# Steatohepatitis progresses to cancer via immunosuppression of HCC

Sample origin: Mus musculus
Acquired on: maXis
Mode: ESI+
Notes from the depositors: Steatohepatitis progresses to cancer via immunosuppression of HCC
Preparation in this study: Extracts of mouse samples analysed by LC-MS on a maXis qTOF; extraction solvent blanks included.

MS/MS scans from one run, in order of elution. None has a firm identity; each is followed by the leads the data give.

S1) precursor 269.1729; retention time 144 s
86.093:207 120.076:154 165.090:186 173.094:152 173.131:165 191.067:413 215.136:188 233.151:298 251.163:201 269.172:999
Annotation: Tentative composition C15H25O4+.

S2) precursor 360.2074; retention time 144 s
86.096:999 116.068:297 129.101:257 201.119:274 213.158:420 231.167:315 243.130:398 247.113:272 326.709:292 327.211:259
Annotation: Neutral losses: C5H7NO3 to 231.167. Small ions: 86.096 C5H12N+.

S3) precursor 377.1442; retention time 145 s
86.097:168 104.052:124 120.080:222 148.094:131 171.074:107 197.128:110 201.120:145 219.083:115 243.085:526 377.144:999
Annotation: Tentatively Riboflavin, Cc1cc2nc3c(=O)[nH]c(=O)nc-3n(CC(O)C(O)C(O)CO)c2cc1C (C17H20N4O6, [M+H]+). Class: Pteridines and derivatives.
Possible structures for C17H20N4O6 [M+H]+ (probability): Riboflavin, Cc1cc2nc3c(=O)[nH]c(=O)nc-3n(CC(O)C(O)C(O)CO)c2cc1C, p=58%; Cc1ccc2c(nc3c(=O)[nH]c(=O)nc-3n2CC(O)C(O)C(O)CO)c1C, p=8%; other, p=34%
Annotated peaks: 86.097 C5H12N+; 120.080 C8H10N+; 171.074 C7H11N2O3+; 197.128 C10H17N2O2+ (C7H4N2O4 lost); 201.120 C9H17N2O3+ (C8H4N2O3 lost); 377.144 C17H21N4O6+ (precursor)

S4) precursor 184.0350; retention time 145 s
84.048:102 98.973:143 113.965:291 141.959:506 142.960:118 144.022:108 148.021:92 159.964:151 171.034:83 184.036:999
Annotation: The ion is C9H7NNaO2+. Another ion of the same compound would help confirm this. Some main peaks are unassigned, so the spectrum may be mixed.

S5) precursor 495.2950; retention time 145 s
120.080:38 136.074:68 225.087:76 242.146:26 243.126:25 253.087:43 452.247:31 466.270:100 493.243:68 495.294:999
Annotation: Likely formula C28H38N4O4 ([M+H]+, ion C28H39N4O4+). This scan alone may not settle the call.
Annotated peaks: 120.080 C8H10N+; 136.074 C8H10NO+; 225.087 C10H13N2O4+; 242.146 C11H20N3O3+; 452.247 C26H34N3O4+ (C2H5N lost); 466.270 C27H36N3O4+ (CH3N lost); 495.294 C28H39N4O4+ (precursor)

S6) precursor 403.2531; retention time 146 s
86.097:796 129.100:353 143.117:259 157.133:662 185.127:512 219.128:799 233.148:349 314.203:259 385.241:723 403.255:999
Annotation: Likely formula C18H34N4O6 ([M+H]+, ion C18H35N4O6+).
Annotated peaks: 86.097 C5H12N+; 129.100 C6H13N2O+; 143.117 C7H15N2O+; 157.133 C8H17N2O+; 185.127 C9H17N2O2+; 233.148 C10H21N2O4+ (C8H14N2O2 lost); 314.203 C15H28N3O4+ (C3H7NO2 lost); 385.241 C18H33N4O5+ (H2O lost); 403.255 C18H35N4O6+ (precursor)

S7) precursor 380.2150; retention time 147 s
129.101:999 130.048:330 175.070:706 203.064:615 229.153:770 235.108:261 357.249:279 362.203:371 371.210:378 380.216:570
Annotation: Tentative composition C19H30N3O5+. This scan alone may not settle the call.
Possible structures for C19H29N3O5 [M+H]+ (probability): Leu-Phe-Thr, CC(C)CC(N)C(=O)NC(Cc1ccccc1)C(=O)NC(C(=O)O)C(C)O, p=6%; Phe-Ile-Thr, CCC(C)C(NC(=O)C(N)Cc1ccccc1)C(=O)NC(C(=O)O)C(C)O, p=5%; Ile-Phe-Thr, CCC(C)C(N)C(=O)NC(Cc1ccccc1)C(=O)NC(C(=O)O)C(C)O, p=4%; Phe-Leu-Thr, CC(C)CC(NC(=O)C(N)Cc1ccccc1)C(=O)NC(C(=O)O)C(C)O, p=3%; other, p=82%
Annotated peaks: 129.101 C6H13N2O+; 130.048 C5H8NO3+; 175.070 C6H11N2O4+; 203.064 C7H11N2O5+ (C12H19N lost); 229.153 C11H21N2O3+ (C8H9NO2 lost); 362.203 C19H28N3O4+ (H2O lost); 380.216 C19H30N3O5+ (precursor)

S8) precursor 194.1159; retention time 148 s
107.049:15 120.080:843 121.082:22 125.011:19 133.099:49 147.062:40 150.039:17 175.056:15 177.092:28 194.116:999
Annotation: Likely formula C11H15NO2 ([M+H]+, ion C11H16NO2+). This scan alone may not settle the call.
Possible structures for C11H15NO2 [M+H]+ (probability): Ethyl L-phenylalanate, CCOC(=O)C(N)Cc1ccccc1, p=39%; other, p=61%
Annotated peaks: 120.080 C8H10N+ (C3H6O2 lost); 133.099 C10H13+ (CH3NO2 lost); 194.116 C11H16NO2+ (precursor)

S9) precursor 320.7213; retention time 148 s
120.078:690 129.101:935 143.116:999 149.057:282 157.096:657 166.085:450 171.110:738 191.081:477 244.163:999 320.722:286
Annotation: Unassigned.

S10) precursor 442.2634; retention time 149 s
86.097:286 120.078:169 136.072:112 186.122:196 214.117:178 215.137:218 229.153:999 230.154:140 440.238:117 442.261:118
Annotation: Likely formula C20H35N5O6 ([M+H]+, ion C20H36N5O6+). This scan alone may not settle the call.
Possible structures for C20H35N5O6 [M+H]+ (probability): CCC(C)C(NC(=O)C1CCCN1C(=O)C(NC(=O)C(N)CC(N)=O)C(C)C)C(=O)O (in silico), p=11%; CC(C)CC(NC(=O)C1CCCN1C(=O)C(NC(=O)C(N)CC(N)=O)C(C)C)C(=O)O (in silico), p=6%; other, p=83%
Annotated peaks: 86.097 C5H12N+; 186.122 C8H16N3O2+; 214.117 C9H16N3O3+; 215.137 C10H19N2O3+; 229.153 C11H21N2O3+; 442.261 C20H36N5O6+ (precursor)

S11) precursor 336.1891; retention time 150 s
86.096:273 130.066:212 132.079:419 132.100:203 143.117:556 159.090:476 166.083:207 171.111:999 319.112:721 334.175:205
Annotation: Tentative composition C17H26N3O4+.
Possible structures for C17H25N3O4 [M+H]+ (probability): Gly-Leu-Phe, CC(C)CC(NC(=O)CN)C(=O)NC(Cc1ccccc1)C(=O)O, p=31%; other, p=69%
Annotated peaks: 86.096 C5H12N+; 132.079 C9H10N+; 132.100 C6H14NO2+; 143.117 C7H15N2O+ (C10H11NO3 lost); 159.090 C10H11N2+ (C7H15NO4 lost); 166.083 C9H12NO2+ (C8H14N2O2 lost); 171.111 C8H15N2O2+ (C9H11NO2 lost)

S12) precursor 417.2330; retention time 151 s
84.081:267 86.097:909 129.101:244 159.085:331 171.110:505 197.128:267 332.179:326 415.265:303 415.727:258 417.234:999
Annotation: Tentative composition C18H33N4O7+. This scan alone may not settle the call.
Annotated peaks: 84.081 C5H10N+; 86.097 C5H12N+; 129.101 C6H13N2O+; 159.085 C5H11N4O2+; 171.110 C8H15N2O2+; 197.128 C10H17N2O2+; 332.179 C14H26N3O6+ (C4H7NO lost); 417.234 C18H33N4O7+ (precursor)

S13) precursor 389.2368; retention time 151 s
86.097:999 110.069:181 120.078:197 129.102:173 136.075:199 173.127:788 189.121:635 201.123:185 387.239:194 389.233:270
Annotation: Likely formula C17H32N4O6 ([M+H]+, ion C17H33N4O6+). Class: Polypeptides. This scan alone may not settle the call.
Annotated peaks: 86.097 C5H12N+; 110.069 C5H8N3+; 120.078 C8H10N+; 129.102 C6H13N2O+; 136.075 C8H10NO+; 173.127 C8H17N2O2+; 189.121 C8H17N2O3+; 201.123 C9H17N2O3+ (C8H16N2O3 lost); 389.233 C17H33N4O6+ (precursor)

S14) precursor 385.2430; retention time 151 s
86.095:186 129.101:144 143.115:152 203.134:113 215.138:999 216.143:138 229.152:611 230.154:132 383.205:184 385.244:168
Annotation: Likely formula C18H32N4O5 ([M+H]+, ion C18H33N4O5+).
Annotated peaks: 86.095 C5H12N+; 129.101 C6H13N2O+; 143.115 C7H15N2O+; 215.138 C10H19N2O3+ (C8H14N2O2 lost); 229.152 C11H21N2O3+ (C7H12N2O2 lost); 385.244 C18H33N4O5+ (precursor)

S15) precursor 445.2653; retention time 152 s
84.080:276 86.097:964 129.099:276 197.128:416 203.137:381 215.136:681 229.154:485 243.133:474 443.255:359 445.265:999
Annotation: Likely formula C20H36N4O7 ([M+H]+, ion C20H37N4O7+). This scan alone may not settle the call.
Annotated peaks: 84.080 C5H10N+; 86.097 C5H12N+; 197.128 C10H17N2O2+; 203.137 C9H19N2O3+; 215.136 C10H19N2O3+; 229.154 C11H21N2O3+; 243.133 C11H19N2O4+; 445.265 C20H37N4O7+ (precursor)

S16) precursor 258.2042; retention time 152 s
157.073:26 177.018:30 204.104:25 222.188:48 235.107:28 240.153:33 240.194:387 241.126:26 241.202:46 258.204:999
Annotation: Likely formula C14H27NO3 ([M+H]+, ion C14H28NO3+).
Annotated peaks: 240.194 C14H26NO2+ (H2O lost); 258.204 C14H28NO3+ (precursor)

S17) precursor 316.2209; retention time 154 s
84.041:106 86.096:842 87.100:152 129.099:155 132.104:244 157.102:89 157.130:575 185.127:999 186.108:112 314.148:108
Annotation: Likely formula C15H29N3O4 ([M+H]+, ion C15H30N3O4+).
Possible structures for C15H29N3O4 [M+H]+ (probability): Leu-Ala-Leu, CC(C)CC(N)C(=O)NC(C)C(=O)NC(CC(C)C)C(=O)O, p=14%; Ala-Ile-Ile, CCC(C)C(NC(=O)C(NC(=O)C(C)N)C(C)CC)C(=O)O, p=7%; Ile-Ala-Ile, CCC(C)C(N)C(=O)NC(C)C(=O)NC(C(=O)O)C(C)CC, p=7%; Ala-Leu-Ile, CCC(C)C(NC(=O)C(CC(C)C)NC(=O)C(C)N)C(=O)O, p=5%; other, p=67%
Annotated peaks: 86.096 C5H12N+; 185.127 C9H17N2O2+ (C6H13NO2 lost)

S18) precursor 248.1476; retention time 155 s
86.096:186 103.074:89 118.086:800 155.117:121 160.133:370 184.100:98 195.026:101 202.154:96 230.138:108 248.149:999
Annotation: Tentative composition C11H22NO5+.
Annotated peaks: 86.096 C5H12N+ (C6H10O5 lost); 103.074 C5H11O2+ (C6H11NO3 lost); 118.086 C5H12NO2+ (C6H10O3 lost); 160.133 C8H18NO2+ (C3H4O3 lost); 230.138 C11H20NO4+ (H2O lost); 248.149 C11H22NO5+ (precursor)

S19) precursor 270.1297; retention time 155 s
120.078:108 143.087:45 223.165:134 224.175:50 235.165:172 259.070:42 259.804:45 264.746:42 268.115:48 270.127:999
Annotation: Tentative composition C11H21NNaO5+. Another ion of the same compound would help confirm this.

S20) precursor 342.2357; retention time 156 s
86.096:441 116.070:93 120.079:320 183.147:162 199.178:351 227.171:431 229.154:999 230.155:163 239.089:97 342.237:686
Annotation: [M+H]+ of C17H31N3O4; probably diprotin A, CCC(C)C(N)C(=O)N1CCCC1C(=O)NC(C(=O)O)C(C)CC or a near isomer. Class: Carboxylic acids and derivatives.
Possible structures for C17H31N3O4 [M+H]+ (probability): diprotin A, CCC(C)C(N)C(=O)N1CCCC1C(=O)NC(C(=O)O)C(C)CC, p=31%; Leu-Pro-Ile, CCC(C)C(NC(=O)C1CCCN1C(=O)C(N)CC(C)C)C(=O)O, p=6%; Ile-Pro-Leu, CCC(C)C(N)C(=O)N1CCCC1C(=O)NC(CC(C)C)C(=O)O, p=4%; Leu-Pro-Leu, CC(C)CC(N)C(=O)N1CCCC1C(=O)NC(CC(C)C)C(=O)O, p=3%; other, p=56%
Annotated peaks: 86.096 C5H12N+; 116.070 C5H10NO2+; 120.079 C8H10N+; 183.147 C10H19N2O+ (C7H13NO3 lost); 199.178 C11H23N2O+ (C6H9NO3 lost); 229.154 C11H21N2O3+ (C6H11NO lost); 342.237 C17H32N3O4+ (precursor)

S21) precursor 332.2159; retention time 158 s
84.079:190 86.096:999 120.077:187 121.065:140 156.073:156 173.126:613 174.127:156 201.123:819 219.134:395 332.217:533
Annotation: Tentative composition C15H30N3O5+.
Possible structures for C15H29N3O5 [M+H]+ (probability): Ser-Leu-Leu, CC(C)CC(NC(=O)C(CC(C)C)NC(=O)C(N)CO)C(=O)O, p=12%; Ser-Ile-Leu, CCC(C)C(NC(=O)C(N)CO)C(=O)NC(CC(C)C)C(=O)O, p=8%; Leu-Ser-Leu, CC(C)CC(N)C(=O)NC(CO)C(=O)NC(CC(C)C)C(=O)O, p=7%; Ile-Ser-Ile, CCC(C)C(N)C(=O)NC(CO)C(=O)NC(C(=O)O)C(C)CC, p=6%; Ser-Ile-Ile, CCC(C)C(NC(=O)C(NC(=O)C(N)CO)C(C)CC)C(=O)O, p=5%; other, p=62%
Annotated peaks: 84.079 C5H10N+; 86.096 C5H12N+; 121.065 C8H9O+; 173.126 C8H17N2O2+ (C7H13NO3 lost); 201.123 C9H17N2O3+ (C6H13NO2 lost); 219.134 C9H19N2O4+ (C6H11NO lost); 332.217 C15H30N3O5+ (precursor)

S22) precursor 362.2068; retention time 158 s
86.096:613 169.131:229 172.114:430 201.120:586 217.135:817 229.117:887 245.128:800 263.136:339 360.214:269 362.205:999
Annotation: Tentative composition C19H28N3O4+. This scan alone may not settle the call.
Possible structures for C19H27N3O4 [M+H]+ (probability): Val-Phe-Pro, CC(C)C(N)C(=O)NC(Cc1ccccc1)C(=O)N1CCCC1C(=O)O, p=7%; Phe-Val-Pro, CC(C)C(NC(=O)C(N)Cc1ccccc1)C(=O)N1CCCC1C(=O)O, p=6%; Phe-Pro-Val, CC(C)C(NC(=O)C1CCCN1C(=O)C(N)Cc1ccccc1)C(=O)O, p=5%; CCCC(N)C(=O)NC(Cc1ccccc1)C(=O)N1CCCC1C(=O)O (in silico), p=3%; other, p=79%
Annotated peaks: 86.096 C5H12N+; 169.131 C9H17N2O+ (C10H11NO3 lost); 201.120 C9H17N2O3+ (C10H11NO lost); 229.117 C10H17N2O4+ (C9H11N lost); 245.128 C14H17N2O2+ (C5H11NO2 lost); 263.136 C14H19N2O3+ (C5H9NO lost); 362.205 C19H28N3O4+ (precursor)

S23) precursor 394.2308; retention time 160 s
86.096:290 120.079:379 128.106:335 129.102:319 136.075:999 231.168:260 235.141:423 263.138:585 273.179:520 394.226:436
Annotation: Tentative composition C20H32N3O5+.
Possible structures for C20H31N3O5 [M+H]+ (probability): Tyr-Val-Leu, CC(C)CC(NC(=O)C(NC(=O)C(N)Cc1ccc(O)cc1)C(C)C)C(=O)O, p=21%; Tyr-Val-Ile, CCC(C)C(NC(=O)C(NC(=O)C(N)Cc1ccc(O)cc1)C(C)C)C(=O)O, p=8%; CCCCC(NC(=O)C(NC(=O)C(N)Cc1ccc(O)cc1)C(C)C)C(=O)O, p=3%; other, p=68%
Annotated peaks: 86.096 C5H12N+; 120.079 C8H10N+; 128.106 C7H14NO+; 129.102 C6H13N2O+; 136.075 C8H10NO+; 231.168 C11H23N2O3+ (C9H9NO2 lost); 235.141 C13H19N2O2+ (C7H13NO3 lost); 263.138 C14H19N2O3+ (C6H13NO2 lost); 273.179 C13H25N2O4+ (C7H7NO lost)

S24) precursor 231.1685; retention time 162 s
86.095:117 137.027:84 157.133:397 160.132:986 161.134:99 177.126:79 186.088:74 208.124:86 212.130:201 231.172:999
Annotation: Small ions: 86.095 C5H12N+. Formula candidates: C11H23N2O3+ (41% of fragment height).

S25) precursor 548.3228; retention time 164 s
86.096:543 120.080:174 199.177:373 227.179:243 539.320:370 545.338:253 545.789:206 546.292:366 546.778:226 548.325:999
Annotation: Small ions: 86.096 C5H12N+.

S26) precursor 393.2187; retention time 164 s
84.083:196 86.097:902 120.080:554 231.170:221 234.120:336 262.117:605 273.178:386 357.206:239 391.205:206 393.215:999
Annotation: Neutral losses: C6H10O5 to 231.170. Small ions: 86.097 C5H12N+.

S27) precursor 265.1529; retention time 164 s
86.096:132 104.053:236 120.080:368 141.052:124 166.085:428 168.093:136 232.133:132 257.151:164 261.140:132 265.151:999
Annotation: Tentative composition C14H21N2O3+. This scan alone may not settle the call.

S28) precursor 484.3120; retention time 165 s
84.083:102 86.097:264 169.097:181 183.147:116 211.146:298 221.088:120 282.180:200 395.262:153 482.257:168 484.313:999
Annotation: Likely formula C23H41N5O6 ([M+H]+, ion C23H42N5O6+). Class: Polypeptides. This scan alone may not settle the call.
Annotated peaks: 86.097 C5H12N+; 169.097 C8H13N2O2+; 183.147 C10H19N2O+; 211.146 C16H19+; 282.180 C14H24N3O3+; 395.262 C20H35N4O4+ (C3H7NO2 lost); 484.313 C23H42N5O6+ (precursor)

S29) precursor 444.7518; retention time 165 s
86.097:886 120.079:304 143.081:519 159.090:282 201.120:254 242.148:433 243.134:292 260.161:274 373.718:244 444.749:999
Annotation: Small ions: 86.097 C5H12N+.

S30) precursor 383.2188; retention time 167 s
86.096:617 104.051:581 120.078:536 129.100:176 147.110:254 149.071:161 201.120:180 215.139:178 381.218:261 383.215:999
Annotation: Small ions: 147.110 C6H15N2O2+, 86.096 C5H12N+.

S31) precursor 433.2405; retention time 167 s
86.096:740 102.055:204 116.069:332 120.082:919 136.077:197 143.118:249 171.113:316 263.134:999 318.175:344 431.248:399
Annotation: Tentative composition C22H33N4O5+. This spectrum alone may not be enough to confirm it.
Annotated peaks: 86.096 C5H12N+; 102.055 C4H8NO2+; 143.118 C7H15N2O+; 171.113 C8H15N2O2+

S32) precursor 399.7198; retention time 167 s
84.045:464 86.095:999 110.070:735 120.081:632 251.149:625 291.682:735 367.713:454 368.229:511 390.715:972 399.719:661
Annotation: Small ions: 120.081 C8H10N+, 86.095 C5H12N+, 84.045 C4H6NO+.

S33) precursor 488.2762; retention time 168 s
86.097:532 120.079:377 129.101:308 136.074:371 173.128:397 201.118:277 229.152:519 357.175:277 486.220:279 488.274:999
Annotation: Small ions: 86.097 C5H12N+.

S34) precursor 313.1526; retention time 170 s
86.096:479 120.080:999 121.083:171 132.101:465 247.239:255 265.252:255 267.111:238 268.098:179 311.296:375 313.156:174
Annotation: Likely formula C18H20N2O3 ([M+H]+, ion C18H21N2O3+).
Possible structures for C18H20N2O3 [M+H]+ (probability): Phe-Phe, NC(Cc1ccccc1)C(=O)NC(Cc1ccccc1)C(=O)O, p=35%; Cc1ccc(NC(=O)NC(Cc2ccccc2)C(=O)O)cc1C, p=4%; other, p=61%
Annotated peaks: 86.096 C5H12N+; 120.080 C8H10N+ (C10H11NO3 lost); 132.101 C6H14NO2+ (C12H7NO lost); 267.111 C16H15N2O2+ (C2H6O lost); 268.098 C16H14NO3+ (C2H7N lost); 313.156 C18H21N2O3+ (precursor)
